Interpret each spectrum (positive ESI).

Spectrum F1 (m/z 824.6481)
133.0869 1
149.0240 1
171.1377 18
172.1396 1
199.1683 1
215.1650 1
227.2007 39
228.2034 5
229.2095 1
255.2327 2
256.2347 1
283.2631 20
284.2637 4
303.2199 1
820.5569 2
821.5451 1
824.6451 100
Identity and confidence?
Ion C44H90NO12+, likely [M+NH4]+ of C44H86O12; structure open. Confidence 0.78. Retention 439 s.
Fragment ions: 171.1377 C10H19O2+ | 227.2007 C14H27O2+ | 255.2327 C16H31O2+ | 283.2631 C18H35O2+ | 824.6451 C44H90NO12+ (precursor)
Ranked candidates for C44H86O12 [M+NH4]+: CCCCCCCCCCCCCC(=O)OCCOCCOCCOCCOCCOCCOCCOCCOCCOC(=O)CCCCCCCCCCC (in silico), p=0.19 | something else, p=0.81

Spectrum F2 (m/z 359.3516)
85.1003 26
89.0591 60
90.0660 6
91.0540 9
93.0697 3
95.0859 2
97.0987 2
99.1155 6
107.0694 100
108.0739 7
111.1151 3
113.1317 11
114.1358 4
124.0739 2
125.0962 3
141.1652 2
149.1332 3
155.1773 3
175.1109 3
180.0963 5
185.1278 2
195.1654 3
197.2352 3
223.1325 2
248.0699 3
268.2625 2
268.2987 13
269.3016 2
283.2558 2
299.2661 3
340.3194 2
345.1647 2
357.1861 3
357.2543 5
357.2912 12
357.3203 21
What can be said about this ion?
A weak lead: MG O-19:0, C22H46O3, [M+H]+. This scan alone may not settle the call. Confidence 0.54. Retention 452 s.
Fragment ions: 85.1003 C6H13+ | 99.1155 C7H15+ | 107.0694 C4H11O3+ | 113.1317 C8H17+

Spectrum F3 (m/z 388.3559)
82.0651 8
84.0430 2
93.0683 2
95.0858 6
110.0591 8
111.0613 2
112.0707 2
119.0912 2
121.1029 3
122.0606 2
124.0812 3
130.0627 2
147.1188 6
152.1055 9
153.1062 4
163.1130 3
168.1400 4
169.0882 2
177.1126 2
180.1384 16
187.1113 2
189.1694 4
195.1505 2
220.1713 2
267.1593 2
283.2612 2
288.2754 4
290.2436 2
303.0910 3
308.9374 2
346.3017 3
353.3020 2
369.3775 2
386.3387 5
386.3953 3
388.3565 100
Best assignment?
Tentative composition C24H47NNaO+. Another ion of the same compound would help confirm this. Retention 481 s.

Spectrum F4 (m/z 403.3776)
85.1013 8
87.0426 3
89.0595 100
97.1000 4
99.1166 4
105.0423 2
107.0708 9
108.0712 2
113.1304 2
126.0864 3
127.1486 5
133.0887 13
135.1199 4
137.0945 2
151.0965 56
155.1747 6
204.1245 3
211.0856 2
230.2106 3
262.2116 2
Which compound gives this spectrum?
[M+H]+ of C24H50O4; a weak lead is 2-[2-(2-octadecoxyethoxy)ethoxy]ethanol, CCCCCCCCCCCCCCCCCCOCCOCCOCCO or something close to it. Likely class: Organooxygen compounds. Confidence 0.56. Retention 441 s.
Fragment ions: 85.1013 C6H13+ | 97.1000 C7H13+ | 99.1166 C7H15+ | 107.0708 C4H11O3+ | 127.1486 C9H19+ | 151.0965 C6H15O4+
Ranked candidates for C24H50O4 [M+H]+: 2-[2-(2-octadecoxyethoxy)ethoxy]ethanol, CCCCCCCCCCCCCCCCCCOCCOCCOCCO, p=0.56 | CC(C)CCCCCCCCCCCCCCCOCCOCCOCCO (in silico), p=0.04 | something else, p=0.40

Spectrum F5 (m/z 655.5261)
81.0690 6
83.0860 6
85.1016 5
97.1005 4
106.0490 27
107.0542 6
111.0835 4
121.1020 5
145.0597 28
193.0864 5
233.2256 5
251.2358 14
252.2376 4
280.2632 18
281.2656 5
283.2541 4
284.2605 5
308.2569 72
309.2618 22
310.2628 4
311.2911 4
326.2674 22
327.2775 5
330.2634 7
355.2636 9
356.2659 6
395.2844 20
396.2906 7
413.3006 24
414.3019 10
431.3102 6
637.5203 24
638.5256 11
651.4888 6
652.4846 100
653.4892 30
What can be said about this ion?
Ion C37H71N2O7+, likely [M+H]+ of C37H70N2O7; structure open. Likely class: Carboxylic acids and derivatives. Confidence 0.97. Retention 480 s.
Fragment ions: 81.0690 C6H9+ | 83.0860 C6H11+ | 85.1016 C6H13+ | 97.1005 C7H13+ | 106.0490 C3H8NO3+ | 145.0597 C5H9N2O3+ | 193.0864 C11H13O3+ | 233.2256 C17H29+ | 251.2358 C17H31O+ | 280.2632 C18H34NO+ | 308.2569 C19H34NO2+ | 326.2674 C19H36NO3+ | 327.2775 C22H35N2+ | 330.2634 C18H36NO4+ | 355.2636 C24H35O2+ | 413.3006 C22H41N2O5+ | 431.3102 C22H43N2O6+
Ranked candidates for C37H70N2O7 [M+H]+: CC(C)CCCCCCCCCCCC(=O)OC(CCCCCCCCCCCC(C)C)CC(=O)NCC(=O)NC(CO)C(=O)O, p=0.45 | NAGlySer 15:0/17:0, CCCCCCCCCCCCCCC(=O)OC(CCCCCCCC)CCCCCCCC(=O)NCC(=O)NC(CO)C(=O)O, p=0.07 | something else, p=0.48

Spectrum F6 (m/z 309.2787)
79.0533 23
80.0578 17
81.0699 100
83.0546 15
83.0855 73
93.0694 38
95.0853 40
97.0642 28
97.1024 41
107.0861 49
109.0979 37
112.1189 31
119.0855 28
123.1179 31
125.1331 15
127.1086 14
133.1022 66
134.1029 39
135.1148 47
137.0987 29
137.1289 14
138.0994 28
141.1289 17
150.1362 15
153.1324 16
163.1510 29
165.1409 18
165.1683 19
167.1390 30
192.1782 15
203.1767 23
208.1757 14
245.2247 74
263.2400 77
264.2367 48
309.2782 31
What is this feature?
A weak lead: FA 18:2 ethyl ester, C20H36O2, [M+H]+. Retention 454 s.

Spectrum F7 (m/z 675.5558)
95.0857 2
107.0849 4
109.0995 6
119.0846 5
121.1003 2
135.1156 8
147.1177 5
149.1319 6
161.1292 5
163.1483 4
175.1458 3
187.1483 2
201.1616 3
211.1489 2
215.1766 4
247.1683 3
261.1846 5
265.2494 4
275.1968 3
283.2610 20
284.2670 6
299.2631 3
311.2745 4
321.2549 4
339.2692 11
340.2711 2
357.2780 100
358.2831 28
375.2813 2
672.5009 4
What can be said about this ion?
Ion C42H75O6+, likely [M+H]+ of C42H74O6; structure open. Confidence 0.88. Retention 461 s.
Fragment ions: 119.0846 C9H11+ | 135.1156 C10H15+ | 149.1319 C11H17+ | 163.1483 C12H19+ | 261.1846 C17H25O2+ | 283.2610 C18H35O2+ | 311.2745 C23H35+ | 339.2692 C24H35O+ | 357.2780 C24H37O2+
Ranked candidates for C42H74O6 [M+H]+: CCCCCCC(O)CCCCCCCCCCC(=O)OC1CCC2(C)C(CCC3C2CC(O)C2(C)C(C(C)CCC(=O)O)CCC32)C1 (in silico), p=0.08 | CCCCCCC(O)CCCCCCCCCCC(=O)OC1CCC2(C)C(C1)CC(O)C1C2CCC2(C)C(C(C)CCC(=O)O)CCC12 (in silico), p=0.06 | something else, p=0.86

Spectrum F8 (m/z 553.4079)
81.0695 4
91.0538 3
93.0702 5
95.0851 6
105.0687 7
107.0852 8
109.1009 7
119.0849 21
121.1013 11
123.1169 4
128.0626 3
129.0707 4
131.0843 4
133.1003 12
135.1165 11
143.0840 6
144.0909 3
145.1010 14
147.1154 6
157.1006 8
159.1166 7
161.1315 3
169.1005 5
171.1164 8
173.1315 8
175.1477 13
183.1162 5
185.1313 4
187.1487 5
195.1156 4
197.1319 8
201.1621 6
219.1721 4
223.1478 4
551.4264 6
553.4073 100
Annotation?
By mass alone: 173.1315 C13H17+, 171.1164 C13H15+, 169.1005 C13H13+, 161.1315 C12H17+, 159.1166 C12H15+, 157.1006 C12H13+, 145.1010 C11H13+, 135.1165 C10H15+, 133.1003 C10H13+, 123.1169 C9H15+, 121.1013 C9H13+, 119.0849 C9H11+, 109.1009 C8H13+, 107.0852 C8H11+, 95.0851 C7H11+, 93.0702 C7H9+, 91.0538 C7H7+, 81.0695 C6H9+. Tentative formulas, best first: C32H57O7+ (96% of fragment height). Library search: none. Retention 453 s.

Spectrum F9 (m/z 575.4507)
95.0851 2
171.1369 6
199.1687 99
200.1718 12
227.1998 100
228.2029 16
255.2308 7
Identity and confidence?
[M+H]+ of C32H62O8; probably CCCCCCCCCCCC(=O)OCCOCCOCCOCCOCCOC(=O)CCCCCCCCC or a near isomer. Likely class: Glycerolipids. Confidence 0.71. Retention 443 s.
Fragment ions: 171.1369 C10H19O2+ | 199.1687 C12H23O2+ | 227.1998 C14H27O2+ | 255.2308 C16H31O2+
Ranked candidates for C32H62O8 [M+H]+: CCCCCCCCCCCC(=O)OCCOCCOCCOCCOCCOC(=O)CCCCCCCCC, p=0.71 | something else, p=0.29

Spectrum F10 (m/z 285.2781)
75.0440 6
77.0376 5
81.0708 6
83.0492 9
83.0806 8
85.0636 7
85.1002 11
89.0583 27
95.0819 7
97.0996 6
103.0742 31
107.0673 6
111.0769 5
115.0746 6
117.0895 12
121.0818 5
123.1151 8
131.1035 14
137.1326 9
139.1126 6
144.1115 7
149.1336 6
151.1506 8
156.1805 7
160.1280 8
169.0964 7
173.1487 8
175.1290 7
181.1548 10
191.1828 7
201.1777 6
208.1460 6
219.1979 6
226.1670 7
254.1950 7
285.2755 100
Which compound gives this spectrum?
By mass alone: 89.0583 C4H9O2+, 85.1002 C6H13+, 81.0708 C6H9+, 75.0440 C3H7O2+. No formula scored well. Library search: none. Retention 436 s.

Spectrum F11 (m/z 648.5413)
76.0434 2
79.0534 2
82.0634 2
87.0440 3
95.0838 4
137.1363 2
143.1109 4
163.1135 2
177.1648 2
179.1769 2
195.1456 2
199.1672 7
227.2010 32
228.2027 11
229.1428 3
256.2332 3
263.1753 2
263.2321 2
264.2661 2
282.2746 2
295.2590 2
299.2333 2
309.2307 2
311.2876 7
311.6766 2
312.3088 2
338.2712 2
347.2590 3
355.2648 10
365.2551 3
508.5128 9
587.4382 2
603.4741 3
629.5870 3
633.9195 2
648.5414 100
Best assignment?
By mass alone: 87.0440 C4H7O2+, 79.0534 C6H7+. No formula scored well. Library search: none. Retention 474 s.

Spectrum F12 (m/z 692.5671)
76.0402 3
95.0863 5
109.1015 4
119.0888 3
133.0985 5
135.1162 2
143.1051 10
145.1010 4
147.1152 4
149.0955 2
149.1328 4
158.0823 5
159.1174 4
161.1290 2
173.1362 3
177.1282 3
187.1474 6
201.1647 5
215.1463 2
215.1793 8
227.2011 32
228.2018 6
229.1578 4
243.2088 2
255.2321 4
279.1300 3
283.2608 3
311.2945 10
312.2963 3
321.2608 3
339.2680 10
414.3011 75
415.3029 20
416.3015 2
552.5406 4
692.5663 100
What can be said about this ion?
By mass alone: 159.1174 C12H15+, 149.1328 C11H17+, 109.1015 C8H13+, 95.0863 C7H11+. No formula scored well. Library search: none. Retention 465 s.

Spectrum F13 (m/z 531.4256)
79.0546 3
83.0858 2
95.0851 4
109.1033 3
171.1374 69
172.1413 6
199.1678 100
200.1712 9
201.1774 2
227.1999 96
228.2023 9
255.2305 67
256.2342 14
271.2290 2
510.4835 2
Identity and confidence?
Tentative composition C30H59O7+. Confidence 0.59. Retention 454 s.
Fragment ions: 171.1374 C10H19O2+ | 199.1678 C12H23O2+ | 227.1999 C14H27O2+ | 255.2305 C16H31O2+
Ranked candidates for C30H58O7 [M+H]+: CCCCCCCCCCCC(=O)OCCOCCOCCOCCOC(=O)CCCCCCCCC, p=0.48 | something else, p=0.52

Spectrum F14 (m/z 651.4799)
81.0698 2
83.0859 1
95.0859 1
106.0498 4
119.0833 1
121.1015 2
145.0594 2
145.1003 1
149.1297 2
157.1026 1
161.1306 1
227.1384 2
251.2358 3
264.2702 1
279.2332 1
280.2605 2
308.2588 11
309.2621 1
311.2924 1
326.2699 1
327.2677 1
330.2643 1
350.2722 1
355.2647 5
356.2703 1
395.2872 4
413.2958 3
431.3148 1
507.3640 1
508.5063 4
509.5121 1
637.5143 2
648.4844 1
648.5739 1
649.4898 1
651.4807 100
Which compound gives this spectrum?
By mass alone: 145.1003 C11H13+, 145.0594 C5H9N2O3+, 121.1015 C9H13+, 106.0498 C3H8NO3+, 95.0859 C7H11+, 83.0859 C6H11+, 81.0698 C6H9+. No formula scored well. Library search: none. Retention 480 s.

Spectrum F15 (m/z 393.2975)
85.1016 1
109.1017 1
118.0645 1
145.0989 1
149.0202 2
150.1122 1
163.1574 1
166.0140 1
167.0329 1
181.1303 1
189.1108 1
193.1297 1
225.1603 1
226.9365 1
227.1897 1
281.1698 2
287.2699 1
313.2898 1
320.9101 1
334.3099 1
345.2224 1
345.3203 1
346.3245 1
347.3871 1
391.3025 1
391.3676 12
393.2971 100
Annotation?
Tentative composition C22H42NaO4+. This scan alone may not settle the call. Retention 435 s.

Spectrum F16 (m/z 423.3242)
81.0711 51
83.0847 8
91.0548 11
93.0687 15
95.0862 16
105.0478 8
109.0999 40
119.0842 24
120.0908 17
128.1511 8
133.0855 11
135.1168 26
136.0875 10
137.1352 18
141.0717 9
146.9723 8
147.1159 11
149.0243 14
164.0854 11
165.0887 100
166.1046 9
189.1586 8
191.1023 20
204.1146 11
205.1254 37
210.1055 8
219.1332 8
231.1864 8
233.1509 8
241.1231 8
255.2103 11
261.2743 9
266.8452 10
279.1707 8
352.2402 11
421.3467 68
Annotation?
The ion is C29H43O2+. Retention 481 s.

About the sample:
Species: Homo sapiens
Instrument: maXis
Extract: 90% ethanol
Method: RP C18 LC-MS/MS positive, maXis qTOF
Material: feces (swab extract)
Dataset: AMG 500 antibiotics 09222016
Tags: Fecal, American Gut, antibiotic
